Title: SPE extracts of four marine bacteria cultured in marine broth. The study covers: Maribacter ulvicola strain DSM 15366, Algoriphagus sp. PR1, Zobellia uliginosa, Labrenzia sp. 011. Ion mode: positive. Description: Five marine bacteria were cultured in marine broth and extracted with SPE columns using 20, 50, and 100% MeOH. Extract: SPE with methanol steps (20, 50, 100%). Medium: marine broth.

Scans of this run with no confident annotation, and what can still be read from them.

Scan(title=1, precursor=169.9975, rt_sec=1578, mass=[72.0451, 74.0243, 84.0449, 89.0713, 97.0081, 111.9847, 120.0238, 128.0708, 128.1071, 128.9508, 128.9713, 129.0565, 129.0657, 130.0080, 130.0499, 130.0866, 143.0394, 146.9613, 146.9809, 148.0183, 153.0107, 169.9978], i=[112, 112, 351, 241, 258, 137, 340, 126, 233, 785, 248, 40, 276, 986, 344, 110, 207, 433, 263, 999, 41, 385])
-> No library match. Formula: undetermined.

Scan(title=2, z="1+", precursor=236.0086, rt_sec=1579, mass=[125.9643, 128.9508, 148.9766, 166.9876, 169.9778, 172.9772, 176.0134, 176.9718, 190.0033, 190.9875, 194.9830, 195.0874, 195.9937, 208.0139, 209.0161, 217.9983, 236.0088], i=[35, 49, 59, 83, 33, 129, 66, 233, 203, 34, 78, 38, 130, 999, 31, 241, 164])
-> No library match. Candidate ion formulas, none certain: C3H12NO7P2+ (64% of fragment height). If right, neutral C3H11NO7P2, [M+H]+. Under C3H12NO7P2+: fragment formulas: 217.9983 C3H10NO6P2+, 208.0139 C2H12NO6P2+, 190.0033 C2H10NO5P2+, 176.9718 CH7O6P2+, 172.9772 C2H7O5P2+, 166.9876 H9O6P2+, 148.9766 H7O5P2+. Neutral losses: H2O to 217.9983, CO to 208.0139, CH2O2 to 190.0033.

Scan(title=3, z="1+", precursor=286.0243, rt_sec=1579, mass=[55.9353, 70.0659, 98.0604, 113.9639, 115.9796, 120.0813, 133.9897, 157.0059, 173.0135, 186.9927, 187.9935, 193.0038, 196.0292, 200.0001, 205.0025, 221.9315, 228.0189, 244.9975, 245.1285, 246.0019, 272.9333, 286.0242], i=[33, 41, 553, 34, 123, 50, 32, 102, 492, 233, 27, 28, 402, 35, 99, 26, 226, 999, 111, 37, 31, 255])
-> Reads as iron adduct ion (FeC9H14N2O5+). Estimated probability 0.67.

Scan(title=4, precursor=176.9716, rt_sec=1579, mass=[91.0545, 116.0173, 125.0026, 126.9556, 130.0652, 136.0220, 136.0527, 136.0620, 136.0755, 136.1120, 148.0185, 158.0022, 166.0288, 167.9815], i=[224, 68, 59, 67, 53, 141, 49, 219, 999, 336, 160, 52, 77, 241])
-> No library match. Formula: undetermined.

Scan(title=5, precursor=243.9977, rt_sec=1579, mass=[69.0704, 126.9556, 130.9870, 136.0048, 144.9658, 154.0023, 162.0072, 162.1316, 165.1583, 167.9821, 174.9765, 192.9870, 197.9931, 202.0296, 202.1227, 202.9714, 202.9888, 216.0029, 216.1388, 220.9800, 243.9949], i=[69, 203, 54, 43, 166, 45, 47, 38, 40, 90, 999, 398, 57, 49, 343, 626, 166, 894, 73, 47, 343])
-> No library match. Formula: undetermined. Neutral losses: CO to 216.0029.

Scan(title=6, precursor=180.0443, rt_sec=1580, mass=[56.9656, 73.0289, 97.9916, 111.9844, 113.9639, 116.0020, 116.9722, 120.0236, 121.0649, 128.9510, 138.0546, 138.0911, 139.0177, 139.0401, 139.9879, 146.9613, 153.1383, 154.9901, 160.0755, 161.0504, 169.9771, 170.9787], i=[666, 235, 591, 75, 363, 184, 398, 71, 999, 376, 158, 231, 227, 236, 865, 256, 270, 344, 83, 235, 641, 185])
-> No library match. Formula: undetermined. Low-mass fragments fit 73.0289 C3H5O2+.

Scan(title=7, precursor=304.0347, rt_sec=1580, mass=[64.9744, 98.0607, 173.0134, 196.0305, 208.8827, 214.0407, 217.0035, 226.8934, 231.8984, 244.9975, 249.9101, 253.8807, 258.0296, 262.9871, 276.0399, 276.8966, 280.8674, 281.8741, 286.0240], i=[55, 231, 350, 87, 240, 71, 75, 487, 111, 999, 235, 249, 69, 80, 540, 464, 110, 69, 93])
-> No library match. Formula: undetermined. Neutral losses: CO to 276.0399. Low-mass fragments fit 98.0607 C5H8NO+.

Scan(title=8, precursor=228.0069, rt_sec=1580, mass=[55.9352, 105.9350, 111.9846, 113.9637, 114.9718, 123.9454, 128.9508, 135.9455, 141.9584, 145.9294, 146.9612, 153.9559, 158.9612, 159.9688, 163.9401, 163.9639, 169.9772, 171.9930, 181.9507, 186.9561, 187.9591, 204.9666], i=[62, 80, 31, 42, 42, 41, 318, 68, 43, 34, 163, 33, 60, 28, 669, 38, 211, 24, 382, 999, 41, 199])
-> Likely inorganic or metal-containing ion. Estimated probability 0.80.
